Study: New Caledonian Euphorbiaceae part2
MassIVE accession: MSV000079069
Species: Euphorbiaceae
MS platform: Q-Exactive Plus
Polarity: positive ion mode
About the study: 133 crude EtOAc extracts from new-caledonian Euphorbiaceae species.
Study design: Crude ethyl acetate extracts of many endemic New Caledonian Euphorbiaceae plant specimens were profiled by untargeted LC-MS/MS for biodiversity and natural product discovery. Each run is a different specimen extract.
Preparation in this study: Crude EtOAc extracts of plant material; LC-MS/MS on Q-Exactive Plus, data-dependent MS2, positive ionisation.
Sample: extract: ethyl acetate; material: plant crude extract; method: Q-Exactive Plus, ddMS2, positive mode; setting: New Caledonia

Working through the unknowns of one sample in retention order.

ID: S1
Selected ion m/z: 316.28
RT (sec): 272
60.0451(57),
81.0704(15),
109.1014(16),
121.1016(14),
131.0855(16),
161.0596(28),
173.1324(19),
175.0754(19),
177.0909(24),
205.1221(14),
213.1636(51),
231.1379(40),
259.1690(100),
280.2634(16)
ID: Small ions: 109.1014 C8H13+, 81.0704 C6H9+. Formula: undetermined. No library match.

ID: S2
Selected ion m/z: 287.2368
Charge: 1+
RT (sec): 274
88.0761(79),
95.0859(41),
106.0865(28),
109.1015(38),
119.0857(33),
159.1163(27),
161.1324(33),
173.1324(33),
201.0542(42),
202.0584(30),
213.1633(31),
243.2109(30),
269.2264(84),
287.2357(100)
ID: Small ions: 173.1324 C13H17+, 161.1324 C12H17+, 119.0857 C9H11+, 109.1015 C8H13+, 95.0859 C7H11+. Formula: undetermined. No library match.

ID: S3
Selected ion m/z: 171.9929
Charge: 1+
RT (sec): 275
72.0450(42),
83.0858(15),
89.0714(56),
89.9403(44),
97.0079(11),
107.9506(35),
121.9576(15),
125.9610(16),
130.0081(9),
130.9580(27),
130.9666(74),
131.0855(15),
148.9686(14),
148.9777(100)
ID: Likely inorganic or metal-containing ion.

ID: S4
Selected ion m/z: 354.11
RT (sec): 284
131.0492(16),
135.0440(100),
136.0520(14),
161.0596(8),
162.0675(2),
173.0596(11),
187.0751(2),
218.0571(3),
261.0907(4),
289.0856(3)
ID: Formula: undetermined. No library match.

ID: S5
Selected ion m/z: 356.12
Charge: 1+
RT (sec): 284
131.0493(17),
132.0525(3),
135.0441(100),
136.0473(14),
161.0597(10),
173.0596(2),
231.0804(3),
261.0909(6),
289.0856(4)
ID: Formula: undetermined. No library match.

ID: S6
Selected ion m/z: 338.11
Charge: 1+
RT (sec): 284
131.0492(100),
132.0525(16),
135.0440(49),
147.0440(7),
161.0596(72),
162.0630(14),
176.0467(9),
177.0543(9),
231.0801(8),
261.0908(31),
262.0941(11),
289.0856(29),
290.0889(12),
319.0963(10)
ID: [M+H-H2O]+ of C20H18O6; best candidate, uncertain: Hinokinin, O=C1OCC(Cc2ccc3c(c2)OCO3)C1Cc1ccc2c(c1)OCO2. The selected precursor is its M+1 isotope peak.

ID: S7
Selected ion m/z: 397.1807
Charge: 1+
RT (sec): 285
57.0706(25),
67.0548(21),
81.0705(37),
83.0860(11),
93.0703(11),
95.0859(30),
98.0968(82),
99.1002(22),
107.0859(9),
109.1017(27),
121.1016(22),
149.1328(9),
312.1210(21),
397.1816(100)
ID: Small ions: 149.1328 C11H17+, 109.1017 C8H13+, 107.0859 C8H11+, 98.0968 C6H12N+, 95.0859 C7H11+, 93.0703 C7H9+, 83.0860 C6H11+, 81.0705 C6H9+, 67.0548 C5H7+. Formula: undetermined. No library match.

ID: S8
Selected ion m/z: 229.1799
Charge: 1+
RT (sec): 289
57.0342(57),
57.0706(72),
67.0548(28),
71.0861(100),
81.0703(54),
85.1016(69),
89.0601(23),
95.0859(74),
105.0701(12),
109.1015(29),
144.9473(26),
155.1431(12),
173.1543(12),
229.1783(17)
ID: Small ions: 173.1543 C10H21O2+, 155.1431 C10H19O+, 109.1015 C8H13+, 95.0859 C7H11+, 89.0601 C4H9O2+, 85.1016 C6H13+, 81.0703 C6H9+, 71.0861 C5H11+, 67.0548 C5H7+. Often a marker: 89.0601 (polyethylene glycol unit); isomers are possible. Formula: undetermined. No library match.

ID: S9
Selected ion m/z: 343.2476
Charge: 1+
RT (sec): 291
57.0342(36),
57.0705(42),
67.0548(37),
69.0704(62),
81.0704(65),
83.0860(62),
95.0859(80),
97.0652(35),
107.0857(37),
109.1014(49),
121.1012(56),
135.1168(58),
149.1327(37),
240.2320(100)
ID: Small ions: 149.1327 C11H17+, 135.1168 C10H15+, 109.1014 C8H13+, 107.0857 C8H11+, 97.0652 C6H9O+, 95.0859 C7H11+, 83.0860 C6H11+, 81.0704 C6H9+, 69.0704 C5H9+, 67.0548 C5H7+. Formula: undetermined. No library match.

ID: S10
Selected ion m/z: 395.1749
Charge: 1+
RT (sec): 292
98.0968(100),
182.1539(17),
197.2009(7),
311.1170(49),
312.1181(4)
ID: Small ions: 98.0968 C6H12N+. Formula: undetermined. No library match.

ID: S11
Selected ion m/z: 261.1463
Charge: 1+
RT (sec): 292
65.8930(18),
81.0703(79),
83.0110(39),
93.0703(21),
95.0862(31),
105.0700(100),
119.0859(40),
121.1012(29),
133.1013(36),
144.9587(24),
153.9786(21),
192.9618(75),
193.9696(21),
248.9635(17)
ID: Small ions: 133.1013 C10H13+, 119.0859 C9H11+, 105.0700 C8H9+, 93.0703 C7H9+, 81.0703 C6H9+. Formula: undetermined. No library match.

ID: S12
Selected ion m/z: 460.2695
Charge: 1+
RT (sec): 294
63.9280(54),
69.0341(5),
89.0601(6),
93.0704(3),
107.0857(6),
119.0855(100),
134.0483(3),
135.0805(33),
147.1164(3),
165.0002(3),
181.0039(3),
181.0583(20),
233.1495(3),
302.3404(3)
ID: Small ions: 135.0805 C9H11O+, 119.0855 C9H11+, 107.0857 C8H11+, 89.0601 C4H9O2+. Formula: undetermined. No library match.

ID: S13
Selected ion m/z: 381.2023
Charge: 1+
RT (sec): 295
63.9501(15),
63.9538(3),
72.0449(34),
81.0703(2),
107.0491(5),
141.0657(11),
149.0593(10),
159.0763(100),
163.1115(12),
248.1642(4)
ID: Small ions: 163.1115 C11H15O+, 159.0763 C6H11N2O3+, 141.0657 C6H9N2O2+, 72.0449 C3H6NO+. Formula: undetermined. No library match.

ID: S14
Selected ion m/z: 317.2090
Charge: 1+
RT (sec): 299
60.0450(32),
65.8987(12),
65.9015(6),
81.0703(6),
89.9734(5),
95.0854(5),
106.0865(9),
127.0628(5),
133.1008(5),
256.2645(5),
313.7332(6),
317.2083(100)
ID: Small ions: 106.0865 C4H12NO2+, 95.0854 C7H11+, 81.0703 C6H9+, 60.0450 C2H6NO+. Formula: undetermined. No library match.

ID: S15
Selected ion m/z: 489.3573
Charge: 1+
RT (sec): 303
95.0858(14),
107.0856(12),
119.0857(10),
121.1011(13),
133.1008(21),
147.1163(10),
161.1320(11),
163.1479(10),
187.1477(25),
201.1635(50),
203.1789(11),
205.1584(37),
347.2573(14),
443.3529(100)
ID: Small ions: 163.1479 C12H19+, 119.0857 C9H11+, 107.0856 C8H11+, 95.0858 C7H11+. Formula: undetermined. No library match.

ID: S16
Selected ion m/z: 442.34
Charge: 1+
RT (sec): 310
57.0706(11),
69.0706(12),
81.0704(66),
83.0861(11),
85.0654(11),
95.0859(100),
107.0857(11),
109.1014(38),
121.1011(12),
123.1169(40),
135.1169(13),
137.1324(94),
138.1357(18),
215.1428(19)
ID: The ion is C29H45O3+. The selected precursor is its M+1 isotope peak.

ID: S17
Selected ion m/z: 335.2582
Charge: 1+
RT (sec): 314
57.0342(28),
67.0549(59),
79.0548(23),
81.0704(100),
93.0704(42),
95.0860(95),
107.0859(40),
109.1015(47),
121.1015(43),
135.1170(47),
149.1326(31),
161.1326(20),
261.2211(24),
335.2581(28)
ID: Small ions: 161.1326 C12H17+, 149.1326 C11H17+, 135.1170 C10H15+, 109.1015 C8H13+, 107.0859 C8H11+, 95.0860 C7H11+, 93.0704 C7H9+, 81.0704 C6H9+, 79.0548 C6H7+. Formula: undetermined. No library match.

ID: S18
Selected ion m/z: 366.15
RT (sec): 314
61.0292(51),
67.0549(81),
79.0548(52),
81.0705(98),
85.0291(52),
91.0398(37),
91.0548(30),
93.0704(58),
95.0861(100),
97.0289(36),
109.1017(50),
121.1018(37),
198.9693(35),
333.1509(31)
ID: Small ions: 109.1017 C8H13+, 97.0289 C5H5O2+, 95.0861 C7H11+, 93.0704 C7H9+, 91.0548 C7H7+, 85.0291 C4H5O2+, 81.0705 C6H9+, 79.0548 C6H7+. Often a marker: 91.0548 (benzyl or tropylium); isomers are possible. Formula: undetermined. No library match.

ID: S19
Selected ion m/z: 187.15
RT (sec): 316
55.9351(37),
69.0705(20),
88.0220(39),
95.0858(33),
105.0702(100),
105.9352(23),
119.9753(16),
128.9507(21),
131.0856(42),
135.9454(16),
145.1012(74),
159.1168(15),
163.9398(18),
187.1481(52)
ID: Small ions: 159.1168 C12H15+, 145.1012 C11H13+, 131.0856 C10H11+, 105.0702 C8H9+, 95.0858 C7H11+, 69.0705 C5H9+. Formula: undetermined. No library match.

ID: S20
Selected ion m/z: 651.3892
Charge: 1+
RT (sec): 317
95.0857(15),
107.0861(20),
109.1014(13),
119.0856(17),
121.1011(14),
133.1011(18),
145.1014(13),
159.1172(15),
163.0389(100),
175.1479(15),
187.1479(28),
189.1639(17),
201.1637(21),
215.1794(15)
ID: Small ions: 159.1172 C12H15+, 145.1014 C11H13+, 133.1011 C10H13+, 119.0856 C9H11+, 109.1014 C8H13+, 107.0861 C8H11+, 95.0857 C7H11+. Formula: undetermined. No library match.

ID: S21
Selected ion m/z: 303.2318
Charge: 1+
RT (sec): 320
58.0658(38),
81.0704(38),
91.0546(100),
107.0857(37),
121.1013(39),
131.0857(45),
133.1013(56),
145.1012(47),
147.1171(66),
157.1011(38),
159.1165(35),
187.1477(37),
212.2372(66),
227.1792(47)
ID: Small ions: 157.1011 C12H13+, 147.1171 C11H15+, 145.1012 C11H13+, 133.1013 C10H13+, 131.0857 C10H11+, 107.0857 C8H11+, 91.0546 C7H7+, 81.0704 C6H9+. Often a marker: 91.0546 (benzyl or tropylium); isomers are possible. Formula: undetermined. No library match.

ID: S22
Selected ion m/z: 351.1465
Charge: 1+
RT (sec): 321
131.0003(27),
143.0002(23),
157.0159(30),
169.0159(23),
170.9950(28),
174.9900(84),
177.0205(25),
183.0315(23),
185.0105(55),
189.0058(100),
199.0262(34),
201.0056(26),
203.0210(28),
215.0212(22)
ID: Formula: undetermined. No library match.

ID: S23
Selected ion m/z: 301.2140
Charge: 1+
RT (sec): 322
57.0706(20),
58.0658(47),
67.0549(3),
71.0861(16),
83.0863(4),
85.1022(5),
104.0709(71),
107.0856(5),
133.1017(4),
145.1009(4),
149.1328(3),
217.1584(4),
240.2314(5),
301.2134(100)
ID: Small ions: 133.1017 C10H13+, 107.0856 C8H11+, 104.0709 C4H10NO2+, 71.0861 C5H11+. Formula: undetermined. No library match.

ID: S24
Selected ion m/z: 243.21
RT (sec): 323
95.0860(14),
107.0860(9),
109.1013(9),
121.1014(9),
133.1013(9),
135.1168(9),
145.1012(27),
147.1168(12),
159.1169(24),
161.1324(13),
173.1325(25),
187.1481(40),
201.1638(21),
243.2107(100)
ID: Small ions: 173.1325 C13H17+, 161.1324 C12H17+, 159.1169 C12H15+, 147.1168 C11H15+, 145.1012 C11H13+, 135.1168 C10H15+, 133.1013 C10H13+, 109.1013 C8H13+, 107.0860 C8H11+, 95.0860 C7H11+. Formula: undetermined. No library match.

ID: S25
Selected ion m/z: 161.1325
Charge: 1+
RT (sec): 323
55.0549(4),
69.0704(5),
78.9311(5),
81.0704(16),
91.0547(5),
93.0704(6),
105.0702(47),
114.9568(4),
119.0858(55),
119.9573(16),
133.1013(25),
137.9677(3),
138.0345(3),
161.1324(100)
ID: Small ions: 133.1013 C10H13+, 119.0858 C9H11+, 105.0702 C8H9+, 93.0704 C7H9+, 91.0547 C7H7+, 81.0704 C6H9+, 69.0704 C5H9+. Formula: undetermined. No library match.

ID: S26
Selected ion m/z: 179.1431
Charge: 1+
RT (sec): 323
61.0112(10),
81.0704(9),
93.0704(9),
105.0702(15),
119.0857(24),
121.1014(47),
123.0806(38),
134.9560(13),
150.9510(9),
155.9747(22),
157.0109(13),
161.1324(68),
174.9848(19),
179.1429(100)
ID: Small ions: 161.1324 C12H17+, 123.0806 C8H11O+, 119.0857 C9H11+, 105.0702 C8H9+, 93.0704 C7H9+, 81.0704 C6H9+. Formula: undetermined. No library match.

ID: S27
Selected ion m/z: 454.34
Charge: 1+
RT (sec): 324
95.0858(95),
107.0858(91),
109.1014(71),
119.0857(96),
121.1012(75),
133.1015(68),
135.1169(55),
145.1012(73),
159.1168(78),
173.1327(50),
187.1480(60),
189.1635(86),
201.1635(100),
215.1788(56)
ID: C30H45O3+; most likely C30H44O3 as [M+H]+. No structure assigned. The selected precursor is its M+1 isotope peak.

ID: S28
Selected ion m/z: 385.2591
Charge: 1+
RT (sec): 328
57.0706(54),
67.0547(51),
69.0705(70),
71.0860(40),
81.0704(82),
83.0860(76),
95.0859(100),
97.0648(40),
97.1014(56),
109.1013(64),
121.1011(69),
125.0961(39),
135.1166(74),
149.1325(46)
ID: Small ions: 149.1325 C11H17+, 135.1166 C10H15+, 125.0961 C8H13O+, 109.1013 C8H13+, 97.1014 C7H13+, 97.0648 C6H9O+, 95.0859 C7H11+, 83.0860 C6H11+, 81.0704 C6H9+, 71.0860 C5H11+, 69.0705 C5H9+, 67.0547 C5H7+. Formula: undetermined. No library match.

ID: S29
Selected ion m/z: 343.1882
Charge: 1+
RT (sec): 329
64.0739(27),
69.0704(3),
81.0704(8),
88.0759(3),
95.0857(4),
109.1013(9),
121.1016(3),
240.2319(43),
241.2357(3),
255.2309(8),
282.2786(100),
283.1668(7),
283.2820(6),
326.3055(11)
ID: Small ions: 109.1013 C8H13+, 81.0704 C6H9+. Formula: undetermined. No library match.
